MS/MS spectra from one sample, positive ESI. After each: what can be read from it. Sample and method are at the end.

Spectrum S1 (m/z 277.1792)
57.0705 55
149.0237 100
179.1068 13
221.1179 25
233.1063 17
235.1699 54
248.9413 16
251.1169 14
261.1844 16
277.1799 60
C17H25O3+; most likely C17H24O3 as [M+H]+. No structure assigned. Confidence 0.81. Eluted at 55 s.
Annotated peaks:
277.1799 C17H25O3+ (precursor)
235.1699 C15H23O2+ (C2H2O lost)
221.1179 C13H17O3+ (C4H8 lost)
179.1068 C11H15O2+ (C6H10O lost)
149.0237 C8H5O3+
57.0705 C4H9+

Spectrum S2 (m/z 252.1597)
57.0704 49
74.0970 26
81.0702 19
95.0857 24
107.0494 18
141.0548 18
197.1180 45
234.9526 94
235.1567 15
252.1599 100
C14H22NO3+; most likely C14H21NO3 as [M+H]+. No structure assigned. Confidence 0.75. Eluted at 58 s.
Annotated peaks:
252.1599 C14H22NO3+ (precursor)
235.1567 C14H21NO2+•
197.1180 C11H17O3+ (C3H5N lost)
141.0548 C7H9O3+
107.0494 C7H7O+
95.0857 C7H11+
81.0702 C6H9+
74.0970 C4H12N+
57.0704 C4H9+

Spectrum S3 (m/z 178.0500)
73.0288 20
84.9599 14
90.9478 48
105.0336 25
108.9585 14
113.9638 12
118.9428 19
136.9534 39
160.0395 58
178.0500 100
C9H8NO3+; most likely C9H7NO3 as [M+H]+. No structure assigned. Eluted at 59 s.

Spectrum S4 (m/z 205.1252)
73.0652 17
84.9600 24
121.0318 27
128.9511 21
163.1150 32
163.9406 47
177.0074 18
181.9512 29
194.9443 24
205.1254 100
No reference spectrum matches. No formula scored well. Precursor loses C2H2O to 163.1150. Fragments with one fitting formula: 73.0652 C4H9O+. Eluted at 54 s.

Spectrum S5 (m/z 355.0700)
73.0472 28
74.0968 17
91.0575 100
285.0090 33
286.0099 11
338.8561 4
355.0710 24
Reads as siloxane background ion. Confidence 0.95. Eluted at 59 s.

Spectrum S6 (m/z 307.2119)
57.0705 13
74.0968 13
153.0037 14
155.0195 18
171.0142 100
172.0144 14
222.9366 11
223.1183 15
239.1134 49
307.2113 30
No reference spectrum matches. No formula scored well. Fragments with one fitting formula: 74.0968 C4H12N+, 57.0705 C4H9+. Eluted at 52 s.

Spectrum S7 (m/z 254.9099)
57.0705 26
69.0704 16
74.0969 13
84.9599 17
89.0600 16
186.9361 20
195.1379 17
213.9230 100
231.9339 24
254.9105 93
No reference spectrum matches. No formula scored well. Eluted at 56 s.

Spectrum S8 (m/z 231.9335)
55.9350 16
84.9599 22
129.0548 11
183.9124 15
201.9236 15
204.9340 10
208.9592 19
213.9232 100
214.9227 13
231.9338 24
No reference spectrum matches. No formula scored well. Precursor loses H2O to 213.9232, CH2O to 201.9236. Eluted at 55 s.

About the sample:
Mass spectrometer: Q Exactive
Preparation in this study: Thermo Vanquish UHPLC coupled to Q Exactive, data-dependent acquisition, positive ionisation mode.
Study design: Data set from a Q Exactive LC-MS/MS study of a cyclic peptide natural product, 94NPD2, which is similar to veraguamides. The runs include the sample, related fraction, blanks and a standard mix; no comparison between biological conditions is designed.
Method: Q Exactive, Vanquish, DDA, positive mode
Data set: cyclic peptide 94NPD2 - positive mode
MassIVE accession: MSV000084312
